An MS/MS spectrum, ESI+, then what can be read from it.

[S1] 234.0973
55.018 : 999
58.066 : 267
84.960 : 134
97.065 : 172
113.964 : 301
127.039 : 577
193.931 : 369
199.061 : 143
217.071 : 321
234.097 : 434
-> Ion formula probably C9H16NO6+. Elutes at 2.1 min.
Peaks: 55.018 = C3H3O+ (C6H13NO5 lost); 58.066 = C3H8N+ (C6H8O6 lost); 97.065 = C6H9O+ (C3H7NO5 lost); 127.039 = C6H7O3+ (C3H9NO3 lost); 199.061 = C9H11O5+ (H2O + NH3 lost); 217.071 = C9H13O6+ (NH3 lost); 234.097 = precursor

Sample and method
Sample metadata: blank injection
